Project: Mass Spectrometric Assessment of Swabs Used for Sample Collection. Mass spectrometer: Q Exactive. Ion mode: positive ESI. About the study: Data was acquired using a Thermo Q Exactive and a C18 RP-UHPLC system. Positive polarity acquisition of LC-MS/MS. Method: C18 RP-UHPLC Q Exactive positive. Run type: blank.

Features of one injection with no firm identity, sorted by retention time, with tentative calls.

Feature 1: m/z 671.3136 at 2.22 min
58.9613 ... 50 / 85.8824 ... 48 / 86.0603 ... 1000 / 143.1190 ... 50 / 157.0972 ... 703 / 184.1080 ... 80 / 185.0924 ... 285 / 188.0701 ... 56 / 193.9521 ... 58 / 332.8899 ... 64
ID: Low-mass fragments fit 157.0972 C7H13N2O2+, 86.0603 C4H8NO+.

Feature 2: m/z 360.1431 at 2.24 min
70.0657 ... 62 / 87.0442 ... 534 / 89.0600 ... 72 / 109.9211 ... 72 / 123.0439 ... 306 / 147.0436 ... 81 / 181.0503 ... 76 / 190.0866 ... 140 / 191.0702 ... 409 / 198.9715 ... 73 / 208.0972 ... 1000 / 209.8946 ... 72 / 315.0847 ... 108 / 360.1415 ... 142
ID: Likely formula C19H21NO6 ([M+H]+, ion C19H22NO6+).
Assigned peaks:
70.0657 C4H8N+
87.0442 C4H7O2+
89.0600 C4H9O2+
123.0439 C7H7O2+
147.0436 C9H7O2+
181.0503 C9H9O4+
190.0866 C11H12NO2+
191.0702 C11H11O3+
208.0972 C11H14NO3+
360.1415 C19H22NO6+ (precursor)
Candidates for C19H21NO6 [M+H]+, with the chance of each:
Oc1ccc(C2Oc3cc(O)c(C4CCCN4)c(O)c3CC2O)cc1O (in silico) (0.11)
Oc1ccc(C2Oc3c(c(O)cc(O)c3C3CCCN3)CC2O)cc1O (in silico) (0.05)
other (0.84)

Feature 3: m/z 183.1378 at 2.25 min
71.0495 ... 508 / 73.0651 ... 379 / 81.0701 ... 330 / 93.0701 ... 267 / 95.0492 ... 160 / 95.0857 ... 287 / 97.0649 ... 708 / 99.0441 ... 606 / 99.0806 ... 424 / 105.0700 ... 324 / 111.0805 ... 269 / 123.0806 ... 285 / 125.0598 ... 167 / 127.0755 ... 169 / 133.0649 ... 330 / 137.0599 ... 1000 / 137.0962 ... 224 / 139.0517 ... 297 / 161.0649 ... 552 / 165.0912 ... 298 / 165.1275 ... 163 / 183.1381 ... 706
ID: Likely formula C11H18O2 ([M+H]+, ion C11H19O2+).
Assigned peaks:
71.0495 C4H7O+
73.0651 C4H9O+
81.0701 C6H9+
93.0701 C7H9+ (C4H10O2 lost)
95.0492 C6H7O+ (C5H12O lost)
95.0857 C7H11+ (C4H8O2 lost)
97.0649 C6H9O+ (C5H10O lost)
99.0441 C5H7O2+ (C6H12 lost)
99.0806 C6H11O+ (C5H8O lost)
105.0700 C8H9+ (C3H10O2 lost)
111.0805 C7H11O+ (C4H8O lost)
123.0806 C8H11O+ (C3H8O lost)
125.0598 C7H9O2+ (C4H10 lost)
127.0755 C7H11O2+ (C4H8 lost)
137.0962 C9H13O+ (C2H6O lost)
165.1275 C11H17O+ (H2O lost)
183.1381 C11H19O2+ (precursor)

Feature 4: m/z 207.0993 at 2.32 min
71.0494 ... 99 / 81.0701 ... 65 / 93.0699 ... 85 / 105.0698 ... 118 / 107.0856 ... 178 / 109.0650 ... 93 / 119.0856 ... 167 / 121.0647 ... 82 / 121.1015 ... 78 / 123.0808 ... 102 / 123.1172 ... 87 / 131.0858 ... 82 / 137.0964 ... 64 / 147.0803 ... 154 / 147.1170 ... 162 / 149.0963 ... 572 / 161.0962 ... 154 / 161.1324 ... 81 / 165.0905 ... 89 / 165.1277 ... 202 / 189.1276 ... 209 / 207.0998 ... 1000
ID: Best ion formula, uncertain: C10H16NaO3+.
Assigned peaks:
71.0494 C4H7O+
81.0701 C6H9+
93.0699 C7H9+
105.0698 C8H9+
107.0856 C8H11+
109.0650 C7H9O+ (C3H7NaO2 lost)
119.0856 C9H11+ (CH5NaO3 lost)
121.0647 C8H9O+ (C2H7NaO2 lost)
121.1015 C9H13+ (CH3NaO3 lost)
123.0808 C8H11O+ (C2H5NaO2 lost)
123.1172 C9H15+ (CHNaO3 lost)
131.0858 C10H11+ (H5NaO3 lost)
137.0964 C9H13O+ (CH3NaO2 lost)
147.0803 C10H11O+ (H5NaO2 lost)
149.0963 C10H13O+ (H3NaO2 lost)
165.0905 C10H13O2+ (H3NaO lost)
207.0998 C10H16NaO3+ (precursor)

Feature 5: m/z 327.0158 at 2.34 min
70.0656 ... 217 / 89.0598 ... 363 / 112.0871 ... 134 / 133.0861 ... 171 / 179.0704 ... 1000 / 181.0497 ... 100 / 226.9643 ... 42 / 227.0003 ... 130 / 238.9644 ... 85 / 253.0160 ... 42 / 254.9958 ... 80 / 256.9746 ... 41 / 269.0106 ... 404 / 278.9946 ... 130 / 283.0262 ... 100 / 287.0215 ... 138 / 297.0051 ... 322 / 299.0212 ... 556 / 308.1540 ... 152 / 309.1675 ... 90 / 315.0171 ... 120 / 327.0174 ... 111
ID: Neutral losses: CO to 299.0212, CH2O to 297.0051, CO2 to 283.0262. Low-mass fragments fit 112.0871 C5H10N3+, 89.0598 C4H9O2+, 70.0656 C4H8N+. Often a marker: 89.0598 (polyethylene glycol unit), 70.0656 (proline immonium); isomers are possible.

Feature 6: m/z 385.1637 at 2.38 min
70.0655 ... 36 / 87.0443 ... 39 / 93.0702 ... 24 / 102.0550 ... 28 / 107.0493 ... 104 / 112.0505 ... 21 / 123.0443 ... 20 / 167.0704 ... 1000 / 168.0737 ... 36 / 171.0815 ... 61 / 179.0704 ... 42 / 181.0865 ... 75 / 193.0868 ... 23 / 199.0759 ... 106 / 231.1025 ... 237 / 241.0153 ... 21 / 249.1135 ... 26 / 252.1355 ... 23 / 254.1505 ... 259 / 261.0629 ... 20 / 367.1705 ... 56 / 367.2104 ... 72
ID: Likely formula C22H24O6 ([M+H]+, ion C22H25O6+).
Assigned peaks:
107.0493 C7H7O+
167.0704 C9H11O3+
171.0815 C12H11O+
179.0704 C10H11O3+
181.0865 C10H13O3+
199.0759 C13H11O2+
231.1025 C14H15O3+

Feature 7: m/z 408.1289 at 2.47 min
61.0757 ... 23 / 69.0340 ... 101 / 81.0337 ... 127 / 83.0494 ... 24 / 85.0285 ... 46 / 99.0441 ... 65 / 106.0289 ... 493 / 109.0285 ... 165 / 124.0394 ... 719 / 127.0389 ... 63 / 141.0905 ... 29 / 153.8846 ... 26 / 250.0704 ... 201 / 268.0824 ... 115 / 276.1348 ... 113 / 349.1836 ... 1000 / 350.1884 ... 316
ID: Likely formula C19H21NO9 ([M+H]+, ion C19H22NO9+). Likely class: Organooxygen compounds.
Assigned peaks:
69.0340 C4H5O+
81.0337 C5H5O+
85.0285 C4H5O2+
99.0441 C5H7O2+
106.0289 C6H4NO+
109.0285 C6H5O2+
124.0394 C6H6NO2+
127.0389 C6H7O3+
250.0704 C12H12NO5+
268.0824 C12H14NO6+
276.1348 C16H20O4+•
Candidates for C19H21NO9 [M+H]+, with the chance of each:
COc1cc(O)ccc1OC1OC(COC(=O)c2cccnc2)C(O)C(O)C1O (in silico) (0.09)
COc1cc(OC2OC(COC(=O)c3cccnc3)C(O)C(O)C2O)ccc1O (in silico) (0.03)
other (0.88)

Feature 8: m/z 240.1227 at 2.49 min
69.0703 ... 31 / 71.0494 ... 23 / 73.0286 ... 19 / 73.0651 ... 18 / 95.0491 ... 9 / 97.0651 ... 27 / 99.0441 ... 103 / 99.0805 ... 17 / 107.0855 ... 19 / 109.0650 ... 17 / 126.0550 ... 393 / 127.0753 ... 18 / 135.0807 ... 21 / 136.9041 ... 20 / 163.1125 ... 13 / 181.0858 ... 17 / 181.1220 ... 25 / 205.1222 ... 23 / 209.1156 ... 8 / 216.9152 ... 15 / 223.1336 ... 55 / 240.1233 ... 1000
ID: Likely formula C12H17NO4 ([M+H]+, ion C12H18NO4+).
Assigned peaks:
69.0703 C5H9+
71.0494 C4H7O+
73.0286 C3H5O2+
73.0651 C4H9O+
97.0651 C6H9O+
99.0441 C5H7O2+
99.0805 C6H11O+
107.0855 C8H11+
109.0650 C7H9O+
126.0550 C6H8NO2+
127.0753 C7H11O2+
135.0807 C9H11O+
181.0858 C10H13O3+ (C2H5NO lost)
181.1220 C11H17O2+ (CHNO2 lost)
240.1233 C12H18NO4+ (precursor)

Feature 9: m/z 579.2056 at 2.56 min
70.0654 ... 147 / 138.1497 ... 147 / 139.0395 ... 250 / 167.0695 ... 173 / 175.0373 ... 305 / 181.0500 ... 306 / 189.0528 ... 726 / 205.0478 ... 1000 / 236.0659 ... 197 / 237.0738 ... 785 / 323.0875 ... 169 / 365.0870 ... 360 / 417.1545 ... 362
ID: Neutral losses: C6H10O5 to 417.1545. Low-mass fragments fit 139.0395 C7H7O3+, 70.0654 C4H8N+.

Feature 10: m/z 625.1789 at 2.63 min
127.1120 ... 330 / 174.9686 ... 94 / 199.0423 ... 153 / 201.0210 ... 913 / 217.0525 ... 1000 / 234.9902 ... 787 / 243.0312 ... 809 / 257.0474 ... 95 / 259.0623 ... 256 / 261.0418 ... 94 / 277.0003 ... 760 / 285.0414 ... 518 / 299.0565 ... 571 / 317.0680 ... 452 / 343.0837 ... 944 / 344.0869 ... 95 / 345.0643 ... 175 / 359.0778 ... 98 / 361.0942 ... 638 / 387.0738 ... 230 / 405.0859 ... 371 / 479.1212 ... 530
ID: Neutral losses: C6H10O4 to 479.1212. Low-mass fragments fit 127.1120 C8H15O+.

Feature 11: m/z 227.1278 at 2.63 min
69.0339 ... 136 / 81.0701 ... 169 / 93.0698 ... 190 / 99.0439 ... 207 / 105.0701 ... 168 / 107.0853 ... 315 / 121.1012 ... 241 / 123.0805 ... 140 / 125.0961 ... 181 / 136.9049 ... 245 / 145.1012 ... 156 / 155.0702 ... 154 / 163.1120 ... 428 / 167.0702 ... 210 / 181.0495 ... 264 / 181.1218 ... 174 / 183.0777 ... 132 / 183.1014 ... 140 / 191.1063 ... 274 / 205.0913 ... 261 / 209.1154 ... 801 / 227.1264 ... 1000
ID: Neutral losses: 2 H2O to 191.1063, CH2O2 to 181.1218, CH2O2 + H2O to 163.1120, C6H10O4 to 81.0701. Low-mass fragments fit 163.1120 C11H15O+, 155.0702 C8H11O3+, 125.0961 C8H13O+, 123.0805 C8H11O+, 121.1012 C9H13+, 107.0853 C8H11+, 105.0701 C8H9+, 99.0439 C5H7O2+, 93.0698 C7H9+, 81.0701 C6H9+, 69.0339 C4H5O+.

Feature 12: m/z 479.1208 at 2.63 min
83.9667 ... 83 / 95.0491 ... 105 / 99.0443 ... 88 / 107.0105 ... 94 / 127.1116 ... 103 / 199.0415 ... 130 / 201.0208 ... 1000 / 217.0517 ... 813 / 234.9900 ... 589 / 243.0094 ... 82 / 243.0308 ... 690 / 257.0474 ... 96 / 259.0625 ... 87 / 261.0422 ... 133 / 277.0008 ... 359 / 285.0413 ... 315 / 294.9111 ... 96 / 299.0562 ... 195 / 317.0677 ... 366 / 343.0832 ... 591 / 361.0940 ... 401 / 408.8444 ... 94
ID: Neutral losses: C6H10O5 to 317.0677. Low-mass fragments fit 127.1116 C8H15O+, 99.0443 C5H7O2+, 95.0491 C6H7O+.

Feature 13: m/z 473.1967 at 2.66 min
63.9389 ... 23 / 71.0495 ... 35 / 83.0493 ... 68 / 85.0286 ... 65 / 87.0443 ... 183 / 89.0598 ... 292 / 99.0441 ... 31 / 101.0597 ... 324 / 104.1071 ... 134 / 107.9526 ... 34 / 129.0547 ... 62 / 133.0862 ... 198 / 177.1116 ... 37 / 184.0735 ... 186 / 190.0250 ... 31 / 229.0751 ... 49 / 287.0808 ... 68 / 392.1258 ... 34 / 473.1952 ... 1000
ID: Candidate ion formulas, none certain: C17H33N2O13+ 0.47. Low-mass fragments fit 133.0862 C6H13O3+, 129.0547 C6H9O3+, 104.1071 C5H14NO+, 101.0597 C5H9O2+, 99.0441 C5H7O2+, 89.0598 C4H9O2+, 87.0443 C4H7O2+, 85.0286 C4H5O2+, 83.0493 C5H7O+, 71.0495 C4H7O+. Often a marker: 133.0862 (polyethylene glycol unit), 104.1071 (choline), 89.0598 (polyethylene glycol unit); isomers are possible.

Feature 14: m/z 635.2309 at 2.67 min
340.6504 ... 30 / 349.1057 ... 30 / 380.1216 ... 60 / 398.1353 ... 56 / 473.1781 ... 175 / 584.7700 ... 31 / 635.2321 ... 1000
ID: Candidate ion formulas, none certain: C29H40NaO14+ 0.39; C35H39O9S+ 0.08. Neutral losses: C6H10O5 to 473.1781.

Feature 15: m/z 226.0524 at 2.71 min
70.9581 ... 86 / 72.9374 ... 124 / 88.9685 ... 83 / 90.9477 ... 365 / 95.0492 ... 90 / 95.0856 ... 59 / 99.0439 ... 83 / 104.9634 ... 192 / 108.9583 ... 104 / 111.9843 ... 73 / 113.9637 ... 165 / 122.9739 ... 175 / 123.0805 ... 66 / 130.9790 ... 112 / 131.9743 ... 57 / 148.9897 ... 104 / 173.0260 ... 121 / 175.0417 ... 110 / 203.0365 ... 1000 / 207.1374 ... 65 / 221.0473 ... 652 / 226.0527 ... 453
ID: Probably not a sample metabolite as such: iron adduct ion, FeC9H16NO2+.

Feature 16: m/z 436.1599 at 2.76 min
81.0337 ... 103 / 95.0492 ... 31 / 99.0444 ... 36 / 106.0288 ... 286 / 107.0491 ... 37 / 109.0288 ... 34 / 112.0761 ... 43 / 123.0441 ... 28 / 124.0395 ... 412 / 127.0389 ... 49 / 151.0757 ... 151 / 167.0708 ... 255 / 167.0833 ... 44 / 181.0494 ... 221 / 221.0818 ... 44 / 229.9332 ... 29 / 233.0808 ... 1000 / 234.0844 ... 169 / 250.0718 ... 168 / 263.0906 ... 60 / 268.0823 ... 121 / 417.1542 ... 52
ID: Likely formula C21H25NO9 ([M+H]+, ion C21H26NO9+). Likely class: Organooxygen compounds.
Assigned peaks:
81.0337 C5H5O+
106.0288 C6H4NO+
112.0761 C6H10NO+
124.0395 C6H6NO2+
127.0389 C6H7O3+
151.0757 C9H11O2+
167.0708 C9H11O3+
181.0494 C9H9O4+
221.0818 C12H13O4+
233.0808 C13H13O4+
250.0718 C12H12NO5+
263.0906 C14H15O5+
268.0823 C12H14NO6+

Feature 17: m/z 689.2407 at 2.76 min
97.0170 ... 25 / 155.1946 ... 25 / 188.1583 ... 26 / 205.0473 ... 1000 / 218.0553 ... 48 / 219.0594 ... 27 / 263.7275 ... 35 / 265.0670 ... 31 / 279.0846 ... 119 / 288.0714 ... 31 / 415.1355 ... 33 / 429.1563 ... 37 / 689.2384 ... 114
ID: Likely formula C32H42O15 ([M+Na]+, ion C32H42NaO15+).
Assigned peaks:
205.0473 C9H10NaO4+
279.0846 C12H16NaO6+
689.2384 C32H42NaO15+ (precursor)
Candidates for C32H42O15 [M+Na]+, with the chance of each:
COc1cc(C(O)C(CO)Oc2c(OC)cc(C(O)C(CO)Oc3c(OC)cc(C(O)C(O)CO)cc3OC)cc2OC)ccc1O (in silico) (0.13)
other (0.87)

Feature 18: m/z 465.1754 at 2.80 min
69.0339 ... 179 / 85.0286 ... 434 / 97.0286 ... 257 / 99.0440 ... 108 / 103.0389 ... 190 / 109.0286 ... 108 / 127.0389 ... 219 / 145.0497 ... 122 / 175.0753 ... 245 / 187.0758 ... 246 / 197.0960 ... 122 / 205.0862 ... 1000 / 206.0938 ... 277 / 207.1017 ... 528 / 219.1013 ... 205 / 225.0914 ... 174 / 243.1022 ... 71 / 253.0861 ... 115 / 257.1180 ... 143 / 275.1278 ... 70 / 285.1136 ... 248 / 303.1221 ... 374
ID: Best ion formula, uncertain: C23H29O10+.
Assigned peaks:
69.0339 C4H5O+
85.0286 C4H5O2+
97.0286 C5H5O2+
99.0440 C5H7O2+
103.0389 C4H7O3+
109.0286 C6H5O2+
127.0389 C6H7O3+
145.0497 C6H9O4+
175.0753 C11H11O2+
187.0758 C12H11O2+
197.0960 C14H13O+
205.0862 C12H13O3+
206.0938 C12H14O3+•
207.1017 C12H15O3+
219.1013 C13H15O3+
225.0914 C15H13O2+
243.1022 C15H15O3+
253.0861 C16H13O3+
257.1180 C16H17O3+
275.1278 C16H19O4+
303.1221 C17H19O5+

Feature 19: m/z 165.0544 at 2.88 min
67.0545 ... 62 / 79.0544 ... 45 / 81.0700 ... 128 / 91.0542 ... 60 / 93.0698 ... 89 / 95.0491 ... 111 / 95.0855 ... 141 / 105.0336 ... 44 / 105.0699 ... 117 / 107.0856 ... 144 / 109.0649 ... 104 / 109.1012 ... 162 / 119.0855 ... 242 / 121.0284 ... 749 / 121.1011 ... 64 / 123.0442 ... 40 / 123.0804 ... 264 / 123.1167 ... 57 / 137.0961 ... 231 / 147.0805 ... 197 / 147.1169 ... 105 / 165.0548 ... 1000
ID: Composition C9H9O3+; not identified further.

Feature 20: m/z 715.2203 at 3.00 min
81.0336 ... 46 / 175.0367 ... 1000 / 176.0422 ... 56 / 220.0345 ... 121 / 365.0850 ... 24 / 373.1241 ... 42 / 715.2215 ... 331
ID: Candidate ion formulas, none certain: C33H40NaO16+ 0.69. If right, neutral C33H40O16, [M+Na]+. Assuming C33H40NaO16+: main product ions: 373.1241 C27H17O2+, 175.0367 C8H8NaO3+, 81.0336 C5H5O+.

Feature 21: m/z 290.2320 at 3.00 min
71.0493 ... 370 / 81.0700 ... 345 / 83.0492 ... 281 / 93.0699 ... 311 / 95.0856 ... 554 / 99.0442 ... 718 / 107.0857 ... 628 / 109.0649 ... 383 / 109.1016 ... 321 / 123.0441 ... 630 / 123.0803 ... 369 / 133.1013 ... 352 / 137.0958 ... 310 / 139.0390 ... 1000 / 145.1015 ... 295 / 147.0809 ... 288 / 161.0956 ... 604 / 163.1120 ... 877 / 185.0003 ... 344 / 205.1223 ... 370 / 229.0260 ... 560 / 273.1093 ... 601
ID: Best ion formula, uncertain: C15H32NO4+. A better scan would help confirm this.
Assigned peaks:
71.0493 C4H7O+
81.0700 C6H9+
83.0492 C5H7O+
93.0699 C7H9+
95.0856 C7H11+
99.0442 C5H7O2+
107.0857 C8H11+
109.0649 C7H9O+
109.1016 C8H13+
123.0441 C7H7O2+
123.0803 C8H11O+
133.1013 C10H13+
137.0958 C9H13O+
145.1015 C11H13+
147.0809 C10H11O+

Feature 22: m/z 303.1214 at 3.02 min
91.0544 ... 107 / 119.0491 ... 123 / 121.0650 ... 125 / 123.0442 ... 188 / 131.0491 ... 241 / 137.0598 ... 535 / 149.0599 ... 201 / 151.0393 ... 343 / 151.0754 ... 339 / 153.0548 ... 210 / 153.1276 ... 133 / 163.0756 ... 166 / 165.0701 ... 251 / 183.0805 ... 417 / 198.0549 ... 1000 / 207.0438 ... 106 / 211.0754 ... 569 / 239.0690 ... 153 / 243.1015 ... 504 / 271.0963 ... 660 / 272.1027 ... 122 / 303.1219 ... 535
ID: Likely formula C17H18O5 ([M+H]+, ion C17H19O5+).
Assigned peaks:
91.0544 C7H7+
119.0491 C8H7O+
121.0650 C8H9O+
123.0442 C7H7O2+
131.0491 C9H7O+
137.0598 C8H9O2+
149.0599 C9H9O2+
151.0393 C8H7O3+
151.0754 C9H11O2+
153.0548 C8H9O3+
163.0756 C10H11O2+
165.0701 C13H9+
183.0805 C13H11O+
211.0754 C14H11O2+ (C3H8O3 lost)
243.1015 C15H15O3+ (C2H4O2 lost)
271.0963 C16H15O4+ (CH4O lost)
303.1219 C17H19O5+ (precursor)
